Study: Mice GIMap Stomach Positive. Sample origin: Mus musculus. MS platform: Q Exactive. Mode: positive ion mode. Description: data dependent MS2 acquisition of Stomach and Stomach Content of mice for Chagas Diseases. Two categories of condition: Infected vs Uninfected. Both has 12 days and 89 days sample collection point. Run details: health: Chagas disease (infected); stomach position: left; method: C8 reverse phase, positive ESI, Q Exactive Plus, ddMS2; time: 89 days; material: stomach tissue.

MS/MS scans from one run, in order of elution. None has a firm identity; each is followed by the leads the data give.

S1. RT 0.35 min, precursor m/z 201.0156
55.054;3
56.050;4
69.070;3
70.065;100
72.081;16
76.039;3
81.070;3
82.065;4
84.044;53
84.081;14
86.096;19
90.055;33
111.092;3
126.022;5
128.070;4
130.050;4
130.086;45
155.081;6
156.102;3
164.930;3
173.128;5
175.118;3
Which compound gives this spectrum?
Low-mass fragments fit 84.044 C4H6NO+. Possible markers: 84.044 (glutamate or glutamine fragment).

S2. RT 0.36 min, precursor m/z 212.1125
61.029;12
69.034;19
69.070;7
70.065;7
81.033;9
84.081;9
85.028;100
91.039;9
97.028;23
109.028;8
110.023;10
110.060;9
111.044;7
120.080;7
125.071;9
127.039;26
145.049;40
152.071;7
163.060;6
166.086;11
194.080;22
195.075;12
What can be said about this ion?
[M+NH4]+ of C7H14O6; probably Methyl beta-galactoside, COC1OC(CO)C(O)C(O)C1O or a near isomer.
Assigned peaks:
- 163.060 C6H11O5+ (CH7NO lost)
- 145.049 C6H9O4+ (CH9NO2 lost)
- 127.039 C6H7O3+ (CH11NO3 lost)
- 111.044 C6H7O2+
- 109.028 C6H5O2+
- 97.028 C5H5O2+
- 91.039 C3H7O3+
- 85.028 C4H5O2+
- 81.033 C5H5O+
- 69.070 C5H9+
- 69.034 C4H5O+
- 61.029 C2H5O2+
Chance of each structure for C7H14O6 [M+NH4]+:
- Methyl beta-galactoside, COC1OC(CO)C(O)C(O)C1O 0.81
- something else 0.19

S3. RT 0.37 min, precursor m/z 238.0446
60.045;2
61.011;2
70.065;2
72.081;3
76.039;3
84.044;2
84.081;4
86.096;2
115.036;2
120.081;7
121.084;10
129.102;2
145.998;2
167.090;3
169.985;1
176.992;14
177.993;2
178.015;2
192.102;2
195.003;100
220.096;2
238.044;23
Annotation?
[M+Na]+ of C5H14NO6P; best candidate, uncertain: glycerol-3-phosphoethanolamine, NCCOP(=O)(O)OCC(O)CO.
Assigned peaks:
- 238.044 C5H14NNaO6P+ (precursor)
- 195.003 C3H9NaO6P+ (C2H5N lost)
- 176.992 C3H7NaO5P+ (C2H7NO lost)
- 84.081 C5H10N+
Chance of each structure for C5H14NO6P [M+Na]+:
- glycerol-3-phosphoethanolamine, NCCOP(=O)(O)OCC(O)CO 0.59
- something else 0.41
